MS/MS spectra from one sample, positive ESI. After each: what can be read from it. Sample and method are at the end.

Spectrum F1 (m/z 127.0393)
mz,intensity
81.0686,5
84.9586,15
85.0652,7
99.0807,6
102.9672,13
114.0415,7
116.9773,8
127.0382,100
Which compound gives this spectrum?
Tentative composition C6H7O3+. May be an in-source fragment. It comes off at 0.8 min.

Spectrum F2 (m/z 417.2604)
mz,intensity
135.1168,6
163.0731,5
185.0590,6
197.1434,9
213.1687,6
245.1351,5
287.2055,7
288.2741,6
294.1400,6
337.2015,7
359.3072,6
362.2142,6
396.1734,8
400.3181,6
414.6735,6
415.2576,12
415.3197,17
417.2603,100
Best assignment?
Tentative composition C23H38NaO5+. A better scan would help confirm this. It comes off at 6.0 min.

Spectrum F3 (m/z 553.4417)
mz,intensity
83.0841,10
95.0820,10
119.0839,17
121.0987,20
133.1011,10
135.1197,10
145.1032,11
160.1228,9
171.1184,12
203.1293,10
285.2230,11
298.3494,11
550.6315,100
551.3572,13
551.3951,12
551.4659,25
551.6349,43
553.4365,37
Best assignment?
Low-mass fragments fit 133.1011 C10H13+. No confident formula. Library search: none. It comes off at 10.0 min.

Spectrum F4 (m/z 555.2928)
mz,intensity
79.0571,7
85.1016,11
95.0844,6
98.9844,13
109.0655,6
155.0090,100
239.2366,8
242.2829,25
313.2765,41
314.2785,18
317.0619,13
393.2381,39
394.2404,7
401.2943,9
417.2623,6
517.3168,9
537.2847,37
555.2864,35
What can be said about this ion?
Tentative composition C25H48O11P+. Another ion of the same compound would help confirm this. It comes off at 5.6 min.

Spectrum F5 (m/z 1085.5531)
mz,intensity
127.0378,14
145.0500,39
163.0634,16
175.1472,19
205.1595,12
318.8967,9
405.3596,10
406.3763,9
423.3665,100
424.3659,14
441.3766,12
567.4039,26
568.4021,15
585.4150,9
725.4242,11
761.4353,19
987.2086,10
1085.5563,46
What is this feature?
C54H85O22+; most likely C54H84O22 as [M+H]+. No structure assigned. It comes off at 4.8 min.

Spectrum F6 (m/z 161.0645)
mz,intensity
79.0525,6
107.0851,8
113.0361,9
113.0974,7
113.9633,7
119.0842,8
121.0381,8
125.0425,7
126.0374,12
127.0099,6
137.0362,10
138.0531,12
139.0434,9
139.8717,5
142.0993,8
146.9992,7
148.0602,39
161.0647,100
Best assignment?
Precursor loses 2 H2O to 125.0425. No confident formula. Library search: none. It comes off at 1.8 min.

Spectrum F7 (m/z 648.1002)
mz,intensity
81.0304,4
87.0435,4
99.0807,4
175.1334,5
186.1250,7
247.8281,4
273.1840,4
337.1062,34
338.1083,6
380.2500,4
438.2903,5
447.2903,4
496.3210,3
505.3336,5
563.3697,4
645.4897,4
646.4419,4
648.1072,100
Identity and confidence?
Low-mass fragments fit 99.0807 C6H11O+, 87.0435 C4H7O2+. Candidate ion formulas, none certain: C31H22NO15+ 0.12. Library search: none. It comes off at 9.8 min.

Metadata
Organism: Homo sapiens
Acquired on: maXis
Study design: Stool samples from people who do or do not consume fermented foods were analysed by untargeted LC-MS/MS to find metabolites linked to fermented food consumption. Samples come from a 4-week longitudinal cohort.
Material: feces
Data set: Danone fermentation study
Accession: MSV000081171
